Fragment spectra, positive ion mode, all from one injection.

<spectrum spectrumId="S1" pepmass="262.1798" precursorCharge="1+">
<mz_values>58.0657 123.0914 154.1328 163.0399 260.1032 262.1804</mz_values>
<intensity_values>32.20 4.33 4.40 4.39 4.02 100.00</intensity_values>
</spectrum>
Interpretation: Best ion formula, uncertain: C16H24NO2+. Confidence 0.76. tR 6.5 min.
Peak assignments: 58.0657: C3H8N+; 262.1804: C16H24NO2+ (precursor)
Possible structures for C16H25NO3 [M+H-H2O]+ (probability): 30% Axomadol, COc1cccc(C2(O)CC(O)CCC2CN(C)C)c1; 70% none of these

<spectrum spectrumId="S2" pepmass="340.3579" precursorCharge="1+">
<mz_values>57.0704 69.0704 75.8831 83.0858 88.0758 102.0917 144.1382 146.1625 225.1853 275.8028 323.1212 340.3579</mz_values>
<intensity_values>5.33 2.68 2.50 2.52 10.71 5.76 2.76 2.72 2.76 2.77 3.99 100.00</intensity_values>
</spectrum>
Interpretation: Tentatively Docosanamide, CCCCCCCCCCCCCCCCCCCCCC(N)=O or a related isomer (C22H45NO, [M+H]+). Confidence 0.57. tR 6.6 min.
Peak assignments: 57.0704: C4H9+; 69.0704: C5H9+; 83.0858: C6H11+; 88.0758: C4H10NO+; 102.0917: C5H12NO+; 144.1382: C8H18NO+; 340.3579: C22H46NO+ (precursor)
Possible structures for C22H45NO [M+H]+ (probability): 57% Docosanamide, CCCCCCCCCCCCCCCCCCCCCC(N)=O; 43% none of these

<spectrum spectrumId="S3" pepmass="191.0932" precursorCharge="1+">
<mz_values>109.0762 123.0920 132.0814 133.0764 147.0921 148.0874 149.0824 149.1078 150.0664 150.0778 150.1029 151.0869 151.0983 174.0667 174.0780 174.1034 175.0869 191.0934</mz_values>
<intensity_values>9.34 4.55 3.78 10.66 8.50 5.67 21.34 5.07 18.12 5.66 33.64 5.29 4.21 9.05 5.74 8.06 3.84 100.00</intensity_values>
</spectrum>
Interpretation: Best ion formula, uncertain: C9H11N4O+. Confidence 0.62. tR 6.8 min.
Peak assignments: 109.0762: C6H9N2+ loss of C3H2N2O; 123.0920: C7H11N2+ loss of C2N2O; 133.0764: C8H9N2+ loss of CH2N2O; 148.0874: C8H10N3+ loss of HNCO; 149.0824: C7H9N4+ loss of C2H2O; 150.0664: C7H8N3O+ loss of C2H3N; 151.0869: C8H11N2O+ loss of CN2; 174.0667: C9H8N3O+ loss of NH3; 191.0934: C9H11N4O+ (precursor)

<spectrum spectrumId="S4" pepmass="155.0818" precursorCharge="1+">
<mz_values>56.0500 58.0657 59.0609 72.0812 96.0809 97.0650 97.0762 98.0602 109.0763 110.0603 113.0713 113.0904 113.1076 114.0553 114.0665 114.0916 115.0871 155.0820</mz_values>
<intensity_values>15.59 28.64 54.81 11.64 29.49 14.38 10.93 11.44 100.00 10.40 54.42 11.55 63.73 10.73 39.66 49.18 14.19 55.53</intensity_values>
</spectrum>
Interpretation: Best ion formula, uncertain: C7H11N2O2+. Confidence 0.81. tR 6.8 min.
Peak assignments: 56.0500: C3H6N+ loss of C4H5NO2; 58.0657: C3H8N+ loss of C4H3NO2; 59.0609: C2H7N2+ loss of C5H4O2; 72.0812: C4H10N+ loss of C3HNO2; 96.0809: C6H10N+ loss of CHNO2; 97.0650: C6H9O+ loss of CH2N2O; 97.0762: C5H9N2+ loss of C2H2O2; 98.0602: C5H8NO+ loss of C2H3NO; 109.0763: C6H9N2+ loss of CH2O2; 110.0603: C6H8NO+ loss of CH3NO; 113.0713: C5H9N2O+ loss of C2H2O; 114.0553: C5H8NO2+ loss of C2H3N; 155.0820: C7H11N2O2+ (precursor)

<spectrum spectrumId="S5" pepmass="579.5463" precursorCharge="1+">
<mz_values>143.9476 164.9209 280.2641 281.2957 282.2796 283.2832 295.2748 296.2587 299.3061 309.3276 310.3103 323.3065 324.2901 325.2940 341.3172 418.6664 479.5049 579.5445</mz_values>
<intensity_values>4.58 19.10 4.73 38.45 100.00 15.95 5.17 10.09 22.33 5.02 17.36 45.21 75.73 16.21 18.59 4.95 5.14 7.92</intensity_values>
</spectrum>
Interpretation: Ion C36H71N2O3+, likely [M+H]+ of C36H70N2O3; structure open. Confidence 0.82. tR 6.8 min.
Peak assignments: 280.2641: C18H34NO+; 281.2957: C18H37N2+; 282.2796: C18H36NO+; 295.2748: C18H35N2O+; 296.2587: C18H34NO2+; 299.3061: C18H39N2O+; 309.3276: C20H41N2+; 310.3103: C20H40NO+; 323.3065: C20H39N2O+; 324.2901: C20H38NO2+; 341.3172: C20H41N2O2+; 579.5445: C36H71N2O3+ (precursor)
Possible structures for C36H70N2O3 [M+H]+ (probability): 13% CCCCCCCCCCCCCCCC(=O)NCCN(C(C)=O)C(=O)CCCCCCCCCCCCCCC (in silico); 3% CCCCCCCCCCCCCCCC(=O)N(CCNC(C)=O)C(=O)CCCCCCCCCCCCCCC (in silico); 84% none of these

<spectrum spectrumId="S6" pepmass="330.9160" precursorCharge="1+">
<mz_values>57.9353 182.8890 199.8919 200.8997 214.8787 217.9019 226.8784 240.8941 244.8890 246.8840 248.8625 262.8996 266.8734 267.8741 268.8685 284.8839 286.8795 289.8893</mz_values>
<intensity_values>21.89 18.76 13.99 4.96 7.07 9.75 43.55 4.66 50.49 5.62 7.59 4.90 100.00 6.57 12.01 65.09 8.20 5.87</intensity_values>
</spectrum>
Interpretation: Reads as inorganic or metal-containing ion. Confidence 0.80. tR 7.8 min.

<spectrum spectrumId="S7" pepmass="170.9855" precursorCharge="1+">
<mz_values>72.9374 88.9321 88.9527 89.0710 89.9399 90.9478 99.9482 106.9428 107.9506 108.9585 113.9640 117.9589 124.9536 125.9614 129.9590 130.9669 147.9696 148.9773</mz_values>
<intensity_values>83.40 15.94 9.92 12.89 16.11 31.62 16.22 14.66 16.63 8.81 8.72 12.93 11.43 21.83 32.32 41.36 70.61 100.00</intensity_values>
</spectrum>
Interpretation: Reads as inorganic or metal-containing ion. Confidence 0.80. tR 7.8 min.

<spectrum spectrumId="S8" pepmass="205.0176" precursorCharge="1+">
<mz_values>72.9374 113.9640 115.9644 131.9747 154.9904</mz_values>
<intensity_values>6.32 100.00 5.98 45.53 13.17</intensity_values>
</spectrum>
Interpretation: Reads as inorganic or metal-containing ion. Confidence 0.80. tR 7.8 min.

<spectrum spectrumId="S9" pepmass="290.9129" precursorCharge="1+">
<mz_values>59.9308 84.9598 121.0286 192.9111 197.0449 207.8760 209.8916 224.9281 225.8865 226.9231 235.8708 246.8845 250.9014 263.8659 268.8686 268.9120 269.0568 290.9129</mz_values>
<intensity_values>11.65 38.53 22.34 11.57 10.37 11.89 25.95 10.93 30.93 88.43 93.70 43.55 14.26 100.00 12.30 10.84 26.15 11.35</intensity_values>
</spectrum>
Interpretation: Reads as inorganic or metal-containing ion. Confidence 0.80. tR 7.9 min.

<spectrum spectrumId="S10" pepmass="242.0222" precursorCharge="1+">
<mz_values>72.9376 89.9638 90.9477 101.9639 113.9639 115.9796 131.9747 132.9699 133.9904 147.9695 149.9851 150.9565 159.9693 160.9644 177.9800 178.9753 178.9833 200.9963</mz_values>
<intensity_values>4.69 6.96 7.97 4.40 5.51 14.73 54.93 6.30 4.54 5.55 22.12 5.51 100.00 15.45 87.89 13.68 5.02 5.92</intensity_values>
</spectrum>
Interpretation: Reads as inorganic or metal-containing ion. Confidence 0.80. tR 7.9 min.

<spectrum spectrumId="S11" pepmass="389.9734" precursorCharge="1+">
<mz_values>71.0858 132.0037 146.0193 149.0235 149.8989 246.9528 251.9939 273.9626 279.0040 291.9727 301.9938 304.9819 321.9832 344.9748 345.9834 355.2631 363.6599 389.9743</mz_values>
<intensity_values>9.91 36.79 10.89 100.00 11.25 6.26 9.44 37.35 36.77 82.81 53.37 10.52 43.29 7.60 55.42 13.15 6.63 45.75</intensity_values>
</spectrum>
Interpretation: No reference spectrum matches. Formula: undetermined. Losses from the precursor: CO2 to 345.9834. Low-mass fragments fit 71.0858 C5H11+. tR 8.4 min.

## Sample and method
Species: Mus musculus
MS platform: Q Exactive
Sample: material: blood plasma; time: 10 weeks
Study: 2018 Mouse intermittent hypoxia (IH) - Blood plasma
Tags: intermittent hypoxia, Blood plasma
Repository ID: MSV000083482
